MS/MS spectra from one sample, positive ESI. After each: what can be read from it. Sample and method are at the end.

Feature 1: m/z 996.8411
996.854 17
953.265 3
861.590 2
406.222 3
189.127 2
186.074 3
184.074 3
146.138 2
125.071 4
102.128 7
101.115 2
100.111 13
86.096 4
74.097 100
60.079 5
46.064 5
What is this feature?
Low-mass fragments fit 102.128 C6H16N+, 100.111 C6H14N+, 74.097 C4H12N+, 60.079 C3H10N+. No confident formula. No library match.

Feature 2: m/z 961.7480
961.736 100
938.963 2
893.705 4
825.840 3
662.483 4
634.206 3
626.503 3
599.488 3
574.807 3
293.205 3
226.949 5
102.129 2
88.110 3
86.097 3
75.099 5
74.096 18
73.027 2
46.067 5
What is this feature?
Low-mass fragments fit 86.097 C5H12N+, 74.096 C4H12N+, 73.027 C3H5O2+. No confident formula. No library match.

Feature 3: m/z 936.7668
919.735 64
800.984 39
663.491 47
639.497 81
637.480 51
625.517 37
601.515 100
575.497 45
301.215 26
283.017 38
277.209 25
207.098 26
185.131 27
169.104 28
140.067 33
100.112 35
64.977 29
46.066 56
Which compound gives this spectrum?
Mass differences fit NH3 to 919.735. Low-mass fragments fit 100.112 C6H14N+, 46.066 C2H8N+. No confident formula. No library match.

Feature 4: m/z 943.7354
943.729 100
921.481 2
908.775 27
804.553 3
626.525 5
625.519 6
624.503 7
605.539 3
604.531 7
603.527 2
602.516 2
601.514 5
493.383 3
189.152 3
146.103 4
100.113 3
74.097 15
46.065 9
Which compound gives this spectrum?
Low-mass fragments fit 100.113 C6H14N+, 74.097 C4H12N+, 46.065 C2H8N+. No confident formula. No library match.

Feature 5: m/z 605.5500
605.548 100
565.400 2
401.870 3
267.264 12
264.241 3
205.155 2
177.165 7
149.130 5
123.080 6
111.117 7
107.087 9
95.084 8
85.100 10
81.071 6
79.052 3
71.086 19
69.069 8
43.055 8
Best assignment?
Tentative composition C39H73O4+. Class: Glycerolipids.
Assigned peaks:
- 605.548 C39H73O4+ (precursor)
- 177.165 C13H21+
- 123.080 C8H11O+
- 111.117 C8H15+
- 95.084 C7H11+
- 85.100 C6H13+
- 71.086 C5H11+
- 69.069 C5H9+
- 43.055 C3H7+

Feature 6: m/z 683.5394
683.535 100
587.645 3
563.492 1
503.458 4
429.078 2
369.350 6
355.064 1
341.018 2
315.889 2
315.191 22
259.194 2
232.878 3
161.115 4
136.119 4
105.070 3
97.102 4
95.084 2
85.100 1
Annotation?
Low-mass fragments fit 105.070 C8H9+, 97.102 C7H13+. No confident formula. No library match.

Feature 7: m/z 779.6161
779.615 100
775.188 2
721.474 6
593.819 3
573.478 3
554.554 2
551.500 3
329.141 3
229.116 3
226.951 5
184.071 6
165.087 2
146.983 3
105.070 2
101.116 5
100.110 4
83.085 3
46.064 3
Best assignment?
Low-mass fragments fit 105.070 C8H9+, 83.085 C6H11+, 46.064 C2H8N+. No confident formula. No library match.

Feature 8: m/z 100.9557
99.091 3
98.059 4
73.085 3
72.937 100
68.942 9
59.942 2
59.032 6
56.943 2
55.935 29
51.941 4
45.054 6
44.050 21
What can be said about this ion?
Likely inorganic or metal-containing ion.

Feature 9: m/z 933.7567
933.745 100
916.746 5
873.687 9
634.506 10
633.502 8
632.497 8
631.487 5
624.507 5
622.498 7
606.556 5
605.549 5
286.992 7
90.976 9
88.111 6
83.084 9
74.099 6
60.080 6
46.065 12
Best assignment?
Low-mass fragments fit 88.111 C5H14N+, 83.084 C6H11+, 60.080 C3H10N+, 46.065 C2H8N+. No confident formula. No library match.

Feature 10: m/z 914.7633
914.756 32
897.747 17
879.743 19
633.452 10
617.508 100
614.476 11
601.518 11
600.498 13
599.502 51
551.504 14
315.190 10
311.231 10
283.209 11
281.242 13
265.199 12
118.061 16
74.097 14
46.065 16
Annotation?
Low-mass fragments fit 74.097 C4H12N+, 46.065 C2H8N+. No confident formula. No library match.

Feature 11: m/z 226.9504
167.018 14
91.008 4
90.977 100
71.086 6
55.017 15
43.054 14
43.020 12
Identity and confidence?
No confident formula. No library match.

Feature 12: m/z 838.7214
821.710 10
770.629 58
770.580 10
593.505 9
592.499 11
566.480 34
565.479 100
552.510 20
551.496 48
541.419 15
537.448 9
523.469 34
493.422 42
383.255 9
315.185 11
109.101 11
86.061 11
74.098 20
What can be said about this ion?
Low-mass fragments fit 109.101 C8H13+. No confident formula. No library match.

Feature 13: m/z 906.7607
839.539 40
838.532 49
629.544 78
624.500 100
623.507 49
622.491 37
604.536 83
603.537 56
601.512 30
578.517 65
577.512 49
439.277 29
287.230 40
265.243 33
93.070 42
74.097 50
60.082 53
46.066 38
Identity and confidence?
Low-mass fragments fit 93.070 C7H9+, 74.097 C4H12N+, 60.082 C3H10N+, 46.066 C2H8N+. No confident formula. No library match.

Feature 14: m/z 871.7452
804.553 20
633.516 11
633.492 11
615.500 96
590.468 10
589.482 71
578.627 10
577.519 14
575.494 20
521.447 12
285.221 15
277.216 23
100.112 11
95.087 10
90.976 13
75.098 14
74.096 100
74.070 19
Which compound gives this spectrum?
Low-mass fragments fit 100.112 C6H14N+, 74.096 C4H12N+, 74.070 C2H8N3+. No confident formula. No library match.

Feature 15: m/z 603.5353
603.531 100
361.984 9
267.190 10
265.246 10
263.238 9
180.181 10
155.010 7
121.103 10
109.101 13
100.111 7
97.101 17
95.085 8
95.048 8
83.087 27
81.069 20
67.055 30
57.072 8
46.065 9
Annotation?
Low-mass fragments fit 109.101 C8H13+, 100.111 C6H14N+, 97.101 C7H13+, 83.087 C6H11+, 67.055 C5H7+, 46.065 C2H8N+. No confident formula. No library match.

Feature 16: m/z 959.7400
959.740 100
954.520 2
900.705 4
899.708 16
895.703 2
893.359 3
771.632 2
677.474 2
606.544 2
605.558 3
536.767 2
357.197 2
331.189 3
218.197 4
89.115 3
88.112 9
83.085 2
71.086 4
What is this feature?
Low-mass fragments fit 88.112 C5H14N+, 83.085 C6H11+, 71.086 C5H11+. No confident formula. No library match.

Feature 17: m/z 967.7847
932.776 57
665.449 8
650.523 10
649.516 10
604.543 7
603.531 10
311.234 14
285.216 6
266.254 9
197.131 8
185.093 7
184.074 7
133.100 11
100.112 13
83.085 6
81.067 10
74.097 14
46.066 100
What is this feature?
Low-mass fragments fit 100.112 C6H14N+, 83.085 C6H11+, 74.097 C4H12N+, 46.066 C2H8N+. No confident formula. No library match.

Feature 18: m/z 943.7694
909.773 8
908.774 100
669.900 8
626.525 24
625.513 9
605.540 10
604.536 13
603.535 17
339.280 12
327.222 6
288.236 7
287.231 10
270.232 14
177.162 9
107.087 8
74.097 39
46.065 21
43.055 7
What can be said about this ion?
Tentative composition C60H104NaO6+.
Assigned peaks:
- 43.055 C3H7+

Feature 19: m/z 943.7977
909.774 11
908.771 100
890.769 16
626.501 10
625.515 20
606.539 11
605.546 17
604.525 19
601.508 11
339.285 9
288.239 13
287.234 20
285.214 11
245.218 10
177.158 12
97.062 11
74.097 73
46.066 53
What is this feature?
Low-mass fragments fit 74.097 C4H12N+, 46.066 C2H8N+. No confident formula. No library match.

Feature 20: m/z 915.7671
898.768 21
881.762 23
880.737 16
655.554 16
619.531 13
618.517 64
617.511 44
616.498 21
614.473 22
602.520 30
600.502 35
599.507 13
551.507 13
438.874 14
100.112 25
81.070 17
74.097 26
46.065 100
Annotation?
Low-mass fragments fit 100.112 C6H14N+, 81.070 C6H9+, 74.097 C4H12N+, 46.065 C2H8N+. No confident formula. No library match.

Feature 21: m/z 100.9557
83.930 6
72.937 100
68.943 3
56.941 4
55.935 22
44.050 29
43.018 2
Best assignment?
Likely inorganic or metal-containing ion.

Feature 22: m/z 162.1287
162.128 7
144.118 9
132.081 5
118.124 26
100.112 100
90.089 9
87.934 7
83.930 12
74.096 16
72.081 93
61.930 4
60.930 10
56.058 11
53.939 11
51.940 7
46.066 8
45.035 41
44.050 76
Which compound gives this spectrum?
Low-mass fragments fit 100.112 C6H14N+, 74.096 C4H12N+, 44.050 C2H6N+. No confident formula. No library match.

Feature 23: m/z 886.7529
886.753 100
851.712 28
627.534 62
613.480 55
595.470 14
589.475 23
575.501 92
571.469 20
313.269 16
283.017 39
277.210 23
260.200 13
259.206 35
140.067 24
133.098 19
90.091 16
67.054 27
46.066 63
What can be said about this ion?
Mass differences fit H2O + NH3 to 851.712. Low-mass fragments fit 90.091 C4H12NO+, 67.054 C5H7+, 46.066 C2H8N+. No confident formula. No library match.

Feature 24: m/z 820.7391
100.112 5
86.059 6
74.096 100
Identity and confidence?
Low-mass fragments fit 86.059 C4H8NO+, 74.096 C4H12N+. No confident formula. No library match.

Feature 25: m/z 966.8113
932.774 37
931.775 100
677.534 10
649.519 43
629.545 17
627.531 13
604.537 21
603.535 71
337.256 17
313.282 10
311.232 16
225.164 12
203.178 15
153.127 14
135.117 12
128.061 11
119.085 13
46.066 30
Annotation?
Mass differences fit H2O + NH3 to 931.775. Low-mass fragments fit 135.117 C10H15+, 46.066 C2H8N+. No confident formula. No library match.

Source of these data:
Species: Homo sapiens
MS platform: 6545 Q-TOF LC/MS
Title: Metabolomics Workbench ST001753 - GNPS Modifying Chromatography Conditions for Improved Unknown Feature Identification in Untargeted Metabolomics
